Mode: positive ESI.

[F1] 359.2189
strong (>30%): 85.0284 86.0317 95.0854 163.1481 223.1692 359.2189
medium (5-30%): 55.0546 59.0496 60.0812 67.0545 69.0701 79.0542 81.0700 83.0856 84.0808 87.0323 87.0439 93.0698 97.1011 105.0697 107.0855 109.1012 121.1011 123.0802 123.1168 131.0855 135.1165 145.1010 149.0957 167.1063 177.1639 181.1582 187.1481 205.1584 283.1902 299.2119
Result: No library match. No confident formula. Fragments with one fitting formula: 163.1481 C12H19+, 145.1010 C11H13+, 135.1165 C10H15+, 131.0855 C10H11+, 123.1168 C9H15+, 123.0802 C8H11O+, 121.1011 C9H13+, 109.1012 C8H13+, 107.0855 C8H11+, 105.0697 C8H9+, 97.1011 C7H13+, 95.0854 C7H11+, 93.0698 C7H9+, 87.0439 C4H7O2+, 85.0284 C4H5O2+, 84.0808 C5H10N+, 83.0856 C6H11+, 81.0700 C6H9+, 79.0542 C6H7+, 69.0701 C5H9+, 67.0545 C5H7+, 60.0812 C3H10N+, 59.0496 C3H7O+, 55.0546 C4H7+. Often a marker: 85.0284 (the acylcarnitine marker); isomers are possible. tR 348 s.

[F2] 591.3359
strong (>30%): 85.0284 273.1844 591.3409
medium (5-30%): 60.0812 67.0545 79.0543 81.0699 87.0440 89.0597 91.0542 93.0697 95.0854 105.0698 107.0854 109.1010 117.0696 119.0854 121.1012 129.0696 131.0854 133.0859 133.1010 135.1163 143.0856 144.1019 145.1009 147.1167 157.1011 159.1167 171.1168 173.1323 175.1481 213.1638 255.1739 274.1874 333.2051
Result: C27H52NaO12+; most likely C27H52O12 as [M+Na]+. No structure assigned. Likely class: Carboxylic acids and derivatives. This ion alone may not settle the call. Estimated probability 0.88. tR 342 s.
Peaks:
591.3409: precursor
273.1844: C18H25O2+
255.1739: C18H23O+
213.1638: C16H21+
175.1481: C13H19+
173.1323: C13H17+
171.1168: C13H15+
159.1167: C12H15+
157.1011: C12H13+
147.1167: C11H15+
145.1009: C11H13+
143.0856: C11H11+
135.1163: C10H15+
131.0854: C10H11+
129.0696: C10H9+
121.1012: C9H13+
119.0854: C9H11+
117.0696: C9H9+
109.1010: C8H13+
107.0854: C8H11+
105.0698: C8H9+
95.0854: C7H11+
93.0697: C7H9+
91.0542: C7H7+
89.0597: C4H9O2+
87.0440: C4H7O2+
85.0284: C4H5O2+
81.0699: C6H9+
79.0543: C6H7+
67.0545: C5H7+

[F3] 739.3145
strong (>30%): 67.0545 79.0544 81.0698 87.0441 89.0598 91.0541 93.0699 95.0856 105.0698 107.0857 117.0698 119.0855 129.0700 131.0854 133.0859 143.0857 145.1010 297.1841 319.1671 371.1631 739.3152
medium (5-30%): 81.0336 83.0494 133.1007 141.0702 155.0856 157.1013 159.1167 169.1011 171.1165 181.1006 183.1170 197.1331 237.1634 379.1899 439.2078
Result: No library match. Candidate ion formulas, none certain: C36H51O16+ 0.38; C29H56O19P+ 0.27; C34H52NaO16+ 0.14. Fragments with one fitting formula: 171.1165 C13H15+, 169.1011 C13H13+, 159.1167 C12H15+, 157.1013 C12H13+, 155.0856 C12H11+, 145.1010 C11H13+, 143.0857 C11H11+, 141.0702 C11H9+, 131.0854 C10H11+, 129.0700 C10H9+, 119.0855 C9H11+, 117.0698 C9H9+, 107.0857 C8H11+, 105.0698 C8H9+, 95.0856 C7H11+, 93.0699 C7H9+, 91.0541 C7H7+, 89.0598 C4H9O2+, 87.0441 C4H7O2+, 83.0494 C5H7O+, 81.0698 C6H9+, 81.0336 C5H5O+, 79.0544 C6H7+, 67.0545 C5H7+. Often a marker: 91.0541 (benzyl or tropylium), 89.0598 (polyethylene glycol unit); isomers are possible. tR 347 s.

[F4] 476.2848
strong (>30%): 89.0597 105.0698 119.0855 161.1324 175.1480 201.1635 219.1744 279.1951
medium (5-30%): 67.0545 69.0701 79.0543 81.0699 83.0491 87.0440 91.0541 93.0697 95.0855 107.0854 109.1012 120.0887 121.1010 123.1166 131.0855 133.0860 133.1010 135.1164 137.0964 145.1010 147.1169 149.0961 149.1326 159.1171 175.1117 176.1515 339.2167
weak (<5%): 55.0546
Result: Tentative composition C21H43NNaO9+. This ion alone may not settle the call. Estimated probability 0.76. tR 342 s.
Peaks:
339.2167: C19H31O5+
219.1744: C15H23O+
201.1635: C15H21+
175.1480: C13H19+
175.1117: C12H15O+
161.1324: C12H17+
159.1171: C12H15+
149.1326: C11H17+
149.0961: C10H13O+
147.1169: C11H15+
145.1010: C11H13+
137.0964: C9H13O+
135.1164: C10H15+
131.0855: C10H11+
123.1166: C9H15+
121.1010: C9H13+
119.0855: C9H11+
109.1012: C8H13+
107.0854: C8H11+
105.0698: C8H9+
95.0855: C7H11+
93.0697: C7H9+
91.0541: C7H7+
89.0597: C4H9O2+
87.0440: C4H7O2+
83.0491: C5H7O+
81.0699: C6H9+
79.0543: C6H7+
69.0701: C5H9+
67.0545: C5H7+
55.0546: C4H7+

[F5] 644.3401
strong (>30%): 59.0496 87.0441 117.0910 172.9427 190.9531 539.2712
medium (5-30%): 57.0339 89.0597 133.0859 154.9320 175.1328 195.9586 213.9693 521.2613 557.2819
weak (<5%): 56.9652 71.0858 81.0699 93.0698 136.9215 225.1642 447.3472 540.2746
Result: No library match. No confident formula. Fragments with one fitting formula: 117.0910 C6H13O2+, 89.0597 C4H9O2+, 87.0441 C4H7O2+, 59.0496 C3H7O+, 57.0339 C3H5O+. tR 348 s.

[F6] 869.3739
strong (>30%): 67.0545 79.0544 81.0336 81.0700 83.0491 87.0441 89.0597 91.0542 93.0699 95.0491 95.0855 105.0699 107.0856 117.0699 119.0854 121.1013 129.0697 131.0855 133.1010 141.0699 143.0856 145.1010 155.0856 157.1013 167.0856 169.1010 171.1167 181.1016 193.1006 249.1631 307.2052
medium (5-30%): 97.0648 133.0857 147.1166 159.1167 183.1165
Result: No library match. No confident formula. Fragments with one fitting formula: 171.1167 C13H15+, 169.1010 C13H13+, 159.1167 C12H15+, 157.1013 C12H13+, 155.0856 C12H11+, 147.1166 C11H15+, 145.1010 C11H13+, 143.0856 C11H11+, 141.0699 C11H9+, 131.0855 C10H11+, 129.0697 C10H9+, 121.1013 C9H13+, 119.0854 C9H11+, 117.0699 C9H9+, 107.0856 C8H11+, 105.0699 C8H9+, 97.0648 C6H9O+, 95.0855 C7H11+, 95.0491 C6H7O+, 93.0699 C7H9+, 91.0542 C7H7+, 89.0597 C4H9O2+, 87.0441 C4H7O2+, 83.0491 C5H7O+, 81.0700 C6H9+, 81.0336 C5H5O+, 79.0544 C6H7+, 67.0545 C5H7+. Often a marker: 91.0542 (benzyl or tropylium), 89.0597 (polyethylene glycol unit); isomers are possible. tR 348 s.

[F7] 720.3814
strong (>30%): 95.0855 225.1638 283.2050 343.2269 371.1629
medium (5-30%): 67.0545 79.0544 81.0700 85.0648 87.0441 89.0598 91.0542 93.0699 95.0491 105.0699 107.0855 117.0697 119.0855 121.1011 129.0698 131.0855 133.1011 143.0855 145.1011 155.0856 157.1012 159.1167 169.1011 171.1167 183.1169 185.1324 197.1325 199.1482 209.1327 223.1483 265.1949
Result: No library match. Candidate ion formulas, none certain: C34H58NO15+ 0.26. Fragments with one fitting formula: 171.1167 C13H15+, 169.1011 C13H13+, 159.1167 C12H15+, 157.1012 C12H13+, 155.0856 C12H11+, 145.1011 C11H13+, 143.0855 C11H11+, 131.0855 C10H11+, 129.0698 C10H9+, 121.1011 C9H13+, 119.0855 C9H11+, 117.0697 C9H9+, 107.0855 C8H11+, 105.0699 C8H9+, 95.0855 C7H11+, 95.0491 C6H7O+, 93.0699 C7H9+, 91.0542 C7H7+, 89.0598 C4H9O2+, 87.0441 C4H7O2+, 85.0648 C5H9O+, 81.0700 C6H9+, 79.0544 C6H7+, 67.0545 C5H7+. Often a marker: 91.0542 (benzyl or tropylium), 89.0598 (polyethylene glycol unit); isomers are possible. tR 347 s.

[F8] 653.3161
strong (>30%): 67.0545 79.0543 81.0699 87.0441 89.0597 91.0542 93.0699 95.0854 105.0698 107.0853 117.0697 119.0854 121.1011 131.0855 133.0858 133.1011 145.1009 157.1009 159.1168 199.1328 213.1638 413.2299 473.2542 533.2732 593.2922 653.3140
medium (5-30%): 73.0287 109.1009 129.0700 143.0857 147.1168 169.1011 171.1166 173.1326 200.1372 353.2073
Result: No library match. Candidate ion formulas, none certain: C33H49O13+ 0.78. If right, neutral C33H48O13, [M+H]+. Under C33H49O13+: fragments: 533.2732 C29H41O9+, 473.2542 C27H37O7+, 213.1638 C16H21+, 199.1328 C11H19O3+, 173.1326 C13H17+, 171.1166 C13H15+, 169.1011 C13H13+, 159.1168 C12H15+, 157.1009 C12H13+, 147.1168 C11H15+, 145.1009 C11H13+, 143.0857 C11H11+, 131.0855 C10H11+, 129.0700 C10H9+, 121.1011 C9H13+, 119.0854 C9H11+, 117.0697 C9H9+, 109.1009 C8H13+, 107.0853 C8H11+, 105.0698 C8H9+, 95.0854 C7H11+, 93.0699 C7H9+, 91.0542 C7H7+, 89.0597 C4H9O2+, 87.0441 C4H7O2+, 81.0699 C6H9+, 79.0543 C6H7+, 73.0287 C3H5O2+, 67.0545 C5H7+. Mass differences fit C6H12O6 to 473.2542. tR 347 s.

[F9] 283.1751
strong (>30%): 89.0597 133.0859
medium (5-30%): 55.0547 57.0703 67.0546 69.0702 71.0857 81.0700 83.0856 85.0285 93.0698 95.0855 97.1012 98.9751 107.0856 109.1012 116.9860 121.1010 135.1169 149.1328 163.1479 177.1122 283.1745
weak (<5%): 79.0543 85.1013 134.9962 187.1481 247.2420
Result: [M+H]+ of C12H26O7; best candidate, uncertain: Hexaethylene glycol, OCCOCCOCCOCCOCCOCCO. Estimated probability 0.58. tR 342 s.
Peaks:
283.1745: precursor
177.1122: C8H17O4+
149.1328: C11H17+
135.1169: C10H15+
121.1010: C9H13+
109.1012: C8H13+
107.0856: C8H11+
97.1012: C7H13+
95.0855: C7H11+
93.0698: C7H9+
89.0597: C4H9O2+
85.1013: C6H13+
85.0285: C4H5O2+
83.0856: C6H11+
81.0700: C6H9+
79.0543: C6H7+
71.0857: C5H11+
69.0702: C5H9+
67.0546: C5H7+
57.0703: C4H9+
55.0547: C4H7+
Structure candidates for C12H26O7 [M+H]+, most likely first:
Hexaethylene glycol, OCCOCCOCCOCCOCCOCCO: 58%
something else: 42%

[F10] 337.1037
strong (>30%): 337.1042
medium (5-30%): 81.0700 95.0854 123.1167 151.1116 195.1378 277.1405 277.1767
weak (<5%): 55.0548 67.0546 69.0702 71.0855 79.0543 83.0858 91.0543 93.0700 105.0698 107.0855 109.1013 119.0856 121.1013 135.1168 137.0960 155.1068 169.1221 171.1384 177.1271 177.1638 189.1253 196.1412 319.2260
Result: Composition C18H18NaO5+; not identified further. This ion alone may not settle the call. tR 342 s.

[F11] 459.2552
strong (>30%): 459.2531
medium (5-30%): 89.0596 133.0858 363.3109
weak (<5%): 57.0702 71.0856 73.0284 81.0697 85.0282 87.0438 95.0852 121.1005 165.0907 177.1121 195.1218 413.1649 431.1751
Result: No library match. Candidate ion formulas, none certain: C21H40NaO9+ 0.10. Fragments with one fitting formula: 95.0852 C7H11+, 89.0596 C4H9O2+, 87.0438 C4H7O2+, 85.0282 C4H5O2+, 81.0697 C6H9+, 73.0284 C3H5O2+, 71.0856 C5H11+, 57.0702 C4H9+. Often a marker: 89.0596 (polyethylene glycol unit); isomers are possible. tR 343 s.

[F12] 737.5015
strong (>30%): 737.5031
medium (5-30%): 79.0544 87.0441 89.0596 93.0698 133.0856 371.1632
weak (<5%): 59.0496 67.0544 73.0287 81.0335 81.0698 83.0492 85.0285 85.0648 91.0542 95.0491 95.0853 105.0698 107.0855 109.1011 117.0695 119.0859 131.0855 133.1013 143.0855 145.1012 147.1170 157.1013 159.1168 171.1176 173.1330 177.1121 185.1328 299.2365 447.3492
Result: [M+Na]+ of C36H74O13, probably PPG (12), CC(O)COC(C)COC(C)COC(C)COC(C)COC(C)COC(C)COC(C)COC(C)COC(C)COC(C)COC(C)CO. Likely class: Organooxygen compounds. This ion alone may not settle the call. Estimated probability 0.75. tR 345 s.
Peaks:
737.5031: precursor
299.2365: C21H31O+
185.1328: C14H17+
177.1121: C8H17O4+
173.1330: C13H17+
171.1176: C13H15+
159.1168: C12H15+
157.1013: C12H13+
147.1170: C11H15+
145.1012: C11H13+
143.0855: C11H11+
131.0855: C10H11+
119.0859: C9H11+
117.0695: C9H9+
109.1011: C8H13+
107.0855: C8H11+
105.0698: C8H9+
95.0853: C7H11+
95.0491: C6H7O+
93.0698: C7H9+
91.0542: C7H7+
89.0596: C4H9O2+
87.0441: C4H7O2+
85.0648: C5H9O+
85.0285: C4H5O2+
83.0492: C5H7O+
81.0698: C6H9+
81.0335: C5H5O+
79.0544: C6H7+
73.0287: C3H5O2+
67.0544: C5H7+
59.0496: C3H7O+

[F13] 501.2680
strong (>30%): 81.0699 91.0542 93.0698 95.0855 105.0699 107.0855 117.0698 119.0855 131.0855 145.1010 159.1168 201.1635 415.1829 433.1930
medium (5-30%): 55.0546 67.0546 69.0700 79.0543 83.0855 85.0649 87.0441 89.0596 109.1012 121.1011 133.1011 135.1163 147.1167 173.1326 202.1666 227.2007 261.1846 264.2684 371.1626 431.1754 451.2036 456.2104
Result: C25H41O10+; most likely C25H40O10 as [M+H]+. No structure assigned. Estimated probability 0.77. tR 348 s.
Peaks:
261.1846: C17H25O2+
227.2007: C14H27O2+
201.1635: C15H21+
173.1326: C13H17+
159.1168: C12H15+
147.1167: C11H15+
145.1010: C11H13+
135.1163: C10H15+
131.0855: C10H11+
121.1011: C9H13+
119.0855: C9H11+
117.0698: C9H9+
109.1012: C8H13+
107.0855: C8H11+
105.0699: C8H9+
95.0855: C7H11+
93.0698: C7H9+
91.0542: C7H7+
89.0596: C4H9O2+
87.0441: C4H7O2+
85.0649: C5H9O+
83.0855: C6H11+
81.0699: C6H9+
79.0543: C6H7+
69.0700: C5H9+
67.0546: C5H7+
55.0546: C4H7+

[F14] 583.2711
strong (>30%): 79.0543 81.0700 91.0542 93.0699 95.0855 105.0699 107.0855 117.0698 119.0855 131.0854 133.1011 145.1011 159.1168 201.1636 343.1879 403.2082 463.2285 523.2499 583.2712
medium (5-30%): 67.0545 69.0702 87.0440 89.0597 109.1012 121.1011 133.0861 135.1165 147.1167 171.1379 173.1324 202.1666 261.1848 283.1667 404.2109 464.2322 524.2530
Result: C27H44NaO12+; most likely C27H44O12 as [M+Na]+. No structure assigned. This ion alone may not settle the call. Estimated probability 0.83. tR 345 s.
Peaks:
583.2712: precursor
523.2499: C25H40NaO10+ (loss of C2H4O2)
463.2285: C23H36NaO8+
403.2082: C21H32NaO6+
343.1879: C19H28NaO4+
283.1667: C17H24NaO2+
261.1848: C17H25O2+
201.1636: C15H21+
173.1324: C13H17+
171.1379: C10H19O2+
159.1168: C12H15+
147.1167: C11H15+
145.1011: C11H13+
135.1165: C10H15+
131.0854: C10H11+
121.1011: C9H13+
119.0855: C9H11+
117.0698: C9H9+
109.1012: C8H13+
107.0855: C8H11+
105.0699: C8H9+
95.0855: C7H11+
93.0699: C7H9+
91.0542: C7H7+
89.0597: C4H9O2+
87.0440: C4H7O2+
81.0700: C6H9+
79.0543: C6H7+
69.0702: C5H9+
67.0545: C5H7+

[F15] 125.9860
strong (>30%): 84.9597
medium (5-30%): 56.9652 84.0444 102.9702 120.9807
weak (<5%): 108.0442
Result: Probably not a sample metabolite as such: calcium adduct ion, CaC3H4NO2+. Estimated probability 0.65. tR 343 s.

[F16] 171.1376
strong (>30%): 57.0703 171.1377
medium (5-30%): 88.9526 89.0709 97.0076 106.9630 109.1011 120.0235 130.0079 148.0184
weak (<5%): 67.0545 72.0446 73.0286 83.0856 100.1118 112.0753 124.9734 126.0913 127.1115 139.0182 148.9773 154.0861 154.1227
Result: [M+H-H2O]+ of C10H20O3; a weak lead is 2-hydroxyethyl octanoate, CCCCCCCC(=O)OCCO or something close to it. tR 344 s.

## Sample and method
Organism or sample type: Homo sapiens
MS platform: Q Exactive
Study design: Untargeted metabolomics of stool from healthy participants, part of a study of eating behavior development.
Method: C18 RP-UHPLC, Q Exactive, positive mode
Clinical group: healthy
Extract: ethanol-water (9:1)
Material: stool
Dataset: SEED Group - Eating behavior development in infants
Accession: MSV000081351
